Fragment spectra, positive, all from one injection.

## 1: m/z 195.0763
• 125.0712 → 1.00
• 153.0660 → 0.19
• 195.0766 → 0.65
Tentatively O=C(O)CC1NC(=O)C2CCCN2C1=O or a related isomer (C9H12N2O4, [M+H-H2O]+). Elutes at 2.0 min.
Annotated peaks: 195.0766 = C9H11N2O3+ precursor; 153.0660 = C7H9N2O2+; 125.0712 = C6H9N2O+
Chance of each structure for C9H12N2O4 [M+H-H2O]+: 0.59 O=C(O)CC1NC(=O)C2CCCN2C1=O; 0.41 not listed

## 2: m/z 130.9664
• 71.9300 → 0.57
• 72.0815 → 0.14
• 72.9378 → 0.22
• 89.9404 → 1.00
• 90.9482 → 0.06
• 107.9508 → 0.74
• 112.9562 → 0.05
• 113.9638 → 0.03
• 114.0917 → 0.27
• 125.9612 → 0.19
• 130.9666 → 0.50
Likely inorganic or metal-containing ion. Elutes at 2.0 min.

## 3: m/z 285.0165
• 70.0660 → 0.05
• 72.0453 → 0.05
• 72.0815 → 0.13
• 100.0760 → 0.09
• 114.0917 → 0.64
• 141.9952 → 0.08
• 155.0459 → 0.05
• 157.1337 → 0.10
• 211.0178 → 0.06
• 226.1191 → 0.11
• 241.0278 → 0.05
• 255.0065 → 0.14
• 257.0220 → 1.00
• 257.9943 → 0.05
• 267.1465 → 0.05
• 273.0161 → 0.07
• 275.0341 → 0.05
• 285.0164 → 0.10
Losses from the precursor: CO to 257.0220, CH2O to 255.0065. Low-mass fragments fit 72.0815 C4H10N+. Elutes at 2.0 min.

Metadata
Sample origin: Caenorhabditis elegans
Instrument: Q Exactive HF
Preparation in this study: Methanol extraction of lyophilized worm pellets or spent medium; Vanquish UHPLC, Hypersil GOLD C18, water-acetonitrile with 0.1% formic acid; Q Exactive HF, positive mode, MS2 acquisition.
This injection: material: spent medium (exo-metabolome); method: MS2 acquisition: top5; genotype: glo-1 null mutant
Project: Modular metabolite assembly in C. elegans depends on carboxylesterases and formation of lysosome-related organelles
Tags: metabolomics, C. elegans, carboxylesterase, biosynthesis, Lysosome related organelles, Gut granules
Repository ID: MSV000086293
